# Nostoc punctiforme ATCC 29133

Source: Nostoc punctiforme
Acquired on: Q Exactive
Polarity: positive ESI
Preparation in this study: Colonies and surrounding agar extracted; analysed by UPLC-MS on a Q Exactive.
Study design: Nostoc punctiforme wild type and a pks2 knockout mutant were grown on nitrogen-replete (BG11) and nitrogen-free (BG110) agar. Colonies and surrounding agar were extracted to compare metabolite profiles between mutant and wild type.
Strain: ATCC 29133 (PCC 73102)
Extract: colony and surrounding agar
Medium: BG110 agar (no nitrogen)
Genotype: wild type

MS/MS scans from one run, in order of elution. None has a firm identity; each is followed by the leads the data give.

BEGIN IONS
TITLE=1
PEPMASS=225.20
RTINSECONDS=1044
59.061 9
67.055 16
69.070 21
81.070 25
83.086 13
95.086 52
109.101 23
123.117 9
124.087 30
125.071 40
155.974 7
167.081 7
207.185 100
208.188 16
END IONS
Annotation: Formula: undetermined. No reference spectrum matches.

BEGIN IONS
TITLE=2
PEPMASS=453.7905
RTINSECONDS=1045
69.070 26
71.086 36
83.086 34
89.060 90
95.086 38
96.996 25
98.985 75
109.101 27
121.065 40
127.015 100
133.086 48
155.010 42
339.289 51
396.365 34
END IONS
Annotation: Low-mass fragments fit 121.065 C8H9O+, 109.101 C8H13+, 95.086 C7H11+, 89.060 C4H9O2+, 83.086 C6H11+, 71.086 C5H11+, 69.070 C5H9+. Formula: undetermined. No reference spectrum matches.

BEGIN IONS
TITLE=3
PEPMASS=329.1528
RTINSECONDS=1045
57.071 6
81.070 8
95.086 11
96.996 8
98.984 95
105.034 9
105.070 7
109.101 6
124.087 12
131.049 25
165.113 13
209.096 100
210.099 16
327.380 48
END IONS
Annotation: Low-mass fragments fit 124.087 C6H10N3+, 109.101 C8H13+, 105.070 C8H9+, 95.086 C7H11+, 81.070 C6H9+, 57.071 C4H9+. Formula: undetermined. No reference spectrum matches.

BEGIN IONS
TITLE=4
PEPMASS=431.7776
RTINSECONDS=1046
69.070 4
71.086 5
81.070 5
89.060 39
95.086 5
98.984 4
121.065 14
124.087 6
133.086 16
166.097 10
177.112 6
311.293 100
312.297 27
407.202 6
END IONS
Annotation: Low-mass fragments fit 124.087 C6H10N3+, 95.086 C7H11+, 89.060 C4H9O2+. Formula: undetermined. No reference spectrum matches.

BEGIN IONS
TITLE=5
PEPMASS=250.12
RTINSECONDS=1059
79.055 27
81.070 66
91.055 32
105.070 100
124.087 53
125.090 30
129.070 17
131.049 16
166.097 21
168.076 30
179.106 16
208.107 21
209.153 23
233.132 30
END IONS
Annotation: Low-mass fragments fit 168.076 C7H10N3O2+, 129.070 C10H9+, 124.087 C6H10N3+, 105.070 C8H9+, 91.055 C7H7+, 81.070 C6H9+, 79.055 C6H7+. Formula: undetermined. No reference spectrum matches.

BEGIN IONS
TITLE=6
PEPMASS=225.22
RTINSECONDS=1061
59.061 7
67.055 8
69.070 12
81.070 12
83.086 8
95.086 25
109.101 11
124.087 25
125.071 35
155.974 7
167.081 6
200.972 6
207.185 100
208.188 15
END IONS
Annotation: Low-mass fragments fit 109.101 C8H13+, 95.086 C7H11+, 83.086 C6H11+, 81.070 C6H9+, 69.070 C5H9+, 67.055 C5H7+. Formula: undetermined. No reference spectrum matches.

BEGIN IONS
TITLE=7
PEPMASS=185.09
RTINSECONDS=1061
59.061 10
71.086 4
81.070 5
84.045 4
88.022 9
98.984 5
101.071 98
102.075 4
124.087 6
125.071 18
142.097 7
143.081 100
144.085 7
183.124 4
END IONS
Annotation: Low-mass fragments fit 143.081 C6H11N2O2+, 101.071 C4H9N2O+, 59.061 C2H7N2+. Formula: undetermined. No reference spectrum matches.

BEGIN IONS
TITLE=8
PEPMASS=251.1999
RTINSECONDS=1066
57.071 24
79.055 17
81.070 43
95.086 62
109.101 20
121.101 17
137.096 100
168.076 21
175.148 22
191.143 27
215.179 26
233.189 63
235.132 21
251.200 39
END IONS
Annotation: Low-mass fragments fit 121.101 C9H13+, 109.101 C8H13+, 95.086 C7H11+, 81.070 C6H9+, 79.055 C6H7+, 57.071 C4H9+. Formula: undetermined. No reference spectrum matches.

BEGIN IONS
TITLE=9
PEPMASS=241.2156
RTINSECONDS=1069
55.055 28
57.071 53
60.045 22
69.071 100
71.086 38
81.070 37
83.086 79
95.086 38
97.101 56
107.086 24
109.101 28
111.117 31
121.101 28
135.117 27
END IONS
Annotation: Low-mass fragments fit 111.117 C8H15+, 109.101 C8H13+, 97.101 C7H13+, 95.086 C7H11+, 83.086 C6H11+, 81.070 C6H9+, 71.086 C5H11+, 69.071 C5H9+, 57.071 C4H9+, 55.055 C4H7+. Formula: undetermined. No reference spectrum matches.

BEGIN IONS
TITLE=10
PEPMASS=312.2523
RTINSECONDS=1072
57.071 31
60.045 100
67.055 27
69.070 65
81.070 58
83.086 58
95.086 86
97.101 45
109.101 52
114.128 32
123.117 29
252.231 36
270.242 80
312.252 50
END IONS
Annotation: Low-mass fragments fit 123.117 C9H15+, 114.128 C7H16N+, 109.101 C8H13+, 97.101 C7H13+, 95.086 C7H11+, 83.086 C6H11+, 81.070 C6H9+, 69.070 C5H9+, 67.055 C5H7+, 60.045 C2H6NO+, 57.071 C4H9+. Formula: undetermined. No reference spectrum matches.

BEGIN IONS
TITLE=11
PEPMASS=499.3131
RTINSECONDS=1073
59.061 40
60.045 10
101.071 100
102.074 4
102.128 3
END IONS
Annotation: Low-mass fragments fit 101.071 C4H9N2O+, 60.045 C2H6NO+, 59.061 C2H7N2+. Formula: undetermined. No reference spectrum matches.

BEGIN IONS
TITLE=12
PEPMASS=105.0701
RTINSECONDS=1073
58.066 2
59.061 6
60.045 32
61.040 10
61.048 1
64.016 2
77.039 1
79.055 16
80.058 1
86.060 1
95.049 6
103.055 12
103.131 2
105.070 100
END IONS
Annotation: Low-mass fragments fit 103.055 C8H7+, 79.055 C6H7+. Formula: undetermined. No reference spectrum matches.

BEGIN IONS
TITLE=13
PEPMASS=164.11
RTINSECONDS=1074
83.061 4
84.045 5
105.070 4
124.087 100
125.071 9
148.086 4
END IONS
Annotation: Formula: undetermined. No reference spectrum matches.

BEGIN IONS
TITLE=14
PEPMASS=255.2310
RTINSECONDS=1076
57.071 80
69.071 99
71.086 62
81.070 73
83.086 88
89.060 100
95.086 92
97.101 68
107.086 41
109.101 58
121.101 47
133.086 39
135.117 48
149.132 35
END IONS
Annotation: Low-mass fragments fit 109.101 C8H13+, 97.101 C7H13+, 95.086 C7H11+, 89.060 C4H9O2+, 83.086 C6H11+, 81.070 C6H9+, 71.086 C5H11+, 69.071 C5H9+, 57.071 C4H9+. Formula: undetermined. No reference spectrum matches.

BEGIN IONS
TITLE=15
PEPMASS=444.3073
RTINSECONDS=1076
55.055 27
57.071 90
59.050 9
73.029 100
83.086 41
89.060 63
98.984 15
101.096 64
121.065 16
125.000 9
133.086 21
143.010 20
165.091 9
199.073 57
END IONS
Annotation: Low-mass fragments fit 101.096 C6H13O+, 89.060 C4H9O2+, 83.086 C6H11+, 73.029 C3H5O2+, 59.050 C3H7O+, 57.071 C4H9+, 55.055 C4H7+. Formula: undetermined. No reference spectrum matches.

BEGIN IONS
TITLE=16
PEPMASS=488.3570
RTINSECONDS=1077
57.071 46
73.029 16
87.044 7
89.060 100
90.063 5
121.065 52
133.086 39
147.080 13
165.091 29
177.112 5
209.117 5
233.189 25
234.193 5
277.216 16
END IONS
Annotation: Low-mass fragments fit 121.065 C8H9O+, 89.060 C4H9O2+, 87.044 C4H7O2+, 73.029 C3H5O2+, 57.071 C4H9+. Formula: undetermined. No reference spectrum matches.

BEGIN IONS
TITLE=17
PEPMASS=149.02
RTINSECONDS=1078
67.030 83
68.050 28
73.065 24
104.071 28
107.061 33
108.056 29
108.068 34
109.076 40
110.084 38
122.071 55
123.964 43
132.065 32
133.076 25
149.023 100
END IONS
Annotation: Formula: undetermined. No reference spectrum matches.

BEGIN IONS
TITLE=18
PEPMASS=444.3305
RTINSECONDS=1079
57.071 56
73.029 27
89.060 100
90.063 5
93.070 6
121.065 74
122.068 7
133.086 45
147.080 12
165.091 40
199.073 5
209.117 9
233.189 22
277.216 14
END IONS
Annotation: Low-mass fragments fit 121.065 C8H9O+, 93.070 C7H9+, 89.060 C4H9O2+, 73.029 C3H5O2+, 57.071 C4H9+. Formula: undetermined. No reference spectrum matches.

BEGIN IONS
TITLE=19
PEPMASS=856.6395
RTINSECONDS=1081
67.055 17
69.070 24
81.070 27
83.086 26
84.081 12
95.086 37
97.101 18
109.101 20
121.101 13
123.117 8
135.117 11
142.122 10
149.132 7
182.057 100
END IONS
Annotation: Low-mass fragments fit 135.117 C10H15+, 123.117 C9H15+, 121.101 C9H13+, 109.101 C8H13+, 97.101 C7H13+, 95.086 C7H11+, 84.081 C5H10N+, 83.086 C6H11+, 81.070 C6H9+, 69.070 C5H9+, 67.055 C5H7+. Formula: undetermined. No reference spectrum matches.

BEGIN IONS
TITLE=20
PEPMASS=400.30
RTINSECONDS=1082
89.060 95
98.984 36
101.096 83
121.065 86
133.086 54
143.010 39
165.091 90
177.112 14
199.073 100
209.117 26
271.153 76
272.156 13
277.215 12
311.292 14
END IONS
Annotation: Low-mass fragments fit 101.096 C6H13O+, 89.060 C4H9O2+. Formula: undetermined. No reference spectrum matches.

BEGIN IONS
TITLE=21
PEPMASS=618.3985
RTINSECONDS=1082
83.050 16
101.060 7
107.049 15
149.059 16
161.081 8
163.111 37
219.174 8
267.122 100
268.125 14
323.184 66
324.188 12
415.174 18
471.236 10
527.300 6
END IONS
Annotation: Low-mass fragments fit 107.049 C7H7O+, 101.060 C5H9O2+, 83.050 C5H7O+. Formula: undetermined. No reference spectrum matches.

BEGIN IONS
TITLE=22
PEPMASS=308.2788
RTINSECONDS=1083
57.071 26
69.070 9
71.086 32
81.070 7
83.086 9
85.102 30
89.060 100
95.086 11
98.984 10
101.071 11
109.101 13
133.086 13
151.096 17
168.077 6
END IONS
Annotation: Low-mass fragments fit 101.071 C4H9N2O+, 95.086 C7H11+, 89.060 C4H9O2+, 85.102 C6H13+, 83.086 C6H11+, 81.070 C6H9+, 71.086 C5H11+, 69.070 C5H9+, 57.071 C4H9+. Formula: undetermined. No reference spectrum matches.

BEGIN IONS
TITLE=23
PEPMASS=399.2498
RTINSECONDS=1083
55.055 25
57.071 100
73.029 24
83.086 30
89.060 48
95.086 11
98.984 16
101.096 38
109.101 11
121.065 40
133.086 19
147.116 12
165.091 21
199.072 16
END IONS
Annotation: Low-mass fragments fit 109.101 C8H13+, 101.096 C6H13O+, 95.086 C7H11+, 89.060 C4H9O2+, 83.086 C6H11+, 73.029 C3H5O2+, 57.071 C4H9+, 55.055 C4H7+. Formula: undetermined. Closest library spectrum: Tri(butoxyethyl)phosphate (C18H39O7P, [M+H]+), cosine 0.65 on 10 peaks; too weak to name it.

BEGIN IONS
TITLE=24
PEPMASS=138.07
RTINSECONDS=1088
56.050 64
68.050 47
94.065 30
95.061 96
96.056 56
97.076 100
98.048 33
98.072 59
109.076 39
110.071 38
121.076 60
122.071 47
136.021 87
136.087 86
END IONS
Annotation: Formula: undetermined. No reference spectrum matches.

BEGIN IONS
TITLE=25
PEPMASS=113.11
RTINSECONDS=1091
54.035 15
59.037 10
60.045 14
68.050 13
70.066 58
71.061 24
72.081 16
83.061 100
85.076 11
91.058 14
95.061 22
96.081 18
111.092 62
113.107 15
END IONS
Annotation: Low-mass fragments fit 54.035 C3H4N+. Formula: undetermined. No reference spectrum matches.

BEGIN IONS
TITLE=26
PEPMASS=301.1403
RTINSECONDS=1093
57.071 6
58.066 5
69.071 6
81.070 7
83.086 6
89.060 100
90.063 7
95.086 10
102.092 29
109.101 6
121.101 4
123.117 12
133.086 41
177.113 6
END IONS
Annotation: Low-mass fragments fit 123.117 C9H15+, 109.101 C8H13+, 102.092 C5H12NO+, 95.086 C7H11+, 89.060 C4H9O2+, 83.086 C6H11+, 81.070 C6H9+, 69.071 C5H9+, 57.071 C4H9+. Formula: undetermined. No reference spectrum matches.

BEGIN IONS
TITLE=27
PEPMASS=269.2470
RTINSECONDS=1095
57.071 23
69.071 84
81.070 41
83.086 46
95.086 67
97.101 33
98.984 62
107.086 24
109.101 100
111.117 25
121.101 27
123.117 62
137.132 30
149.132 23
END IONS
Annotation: Low-mass fragments fit 137.132 C10H17+, 123.117 C9H15+, 111.117 C8H15+, 109.101 C8H13+, 97.101 C7H13+, 95.086 C7H11+, 83.086 C6H11+, 81.070 C6H9+, 69.071 C5H9+, 57.071 C4H9+. Formula: undetermined. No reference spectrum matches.

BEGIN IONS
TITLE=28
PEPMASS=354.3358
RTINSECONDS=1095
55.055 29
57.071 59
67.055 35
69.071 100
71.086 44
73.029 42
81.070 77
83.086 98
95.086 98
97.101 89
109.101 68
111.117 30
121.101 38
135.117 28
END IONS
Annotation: Low-mass fragments fit 135.117 C10H15+, 121.101 C9H13+, 111.117 C8H15+, 109.101 C8H13+, 97.101 C7H13+, 95.086 C7H11+, 83.086 C6H11+, 81.070 C6H9+, 73.029 C3H5O2+, 71.086 C5H11+, 69.071 C5H9+, 67.055 C5H7+, 57.071 C4H9+, 55.055 C4H7+. Formula: undetermined. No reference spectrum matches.

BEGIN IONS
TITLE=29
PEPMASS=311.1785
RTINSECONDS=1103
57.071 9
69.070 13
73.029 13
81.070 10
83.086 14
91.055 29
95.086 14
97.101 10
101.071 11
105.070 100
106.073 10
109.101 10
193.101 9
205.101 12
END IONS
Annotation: Low-mass fragments fit 109.101 C8H13+, 105.070 C8H9+, 101.071 C4H9N2O+, 97.101 C7H13+, 95.086 C7H11+, 91.055 C7H7+, 83.086 C6H11+, 81.070 C6H9+, 73.029 C3H5O2+, 69.070 C5H9+, 57.071 C4H9+. Formula: undetermined. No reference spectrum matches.
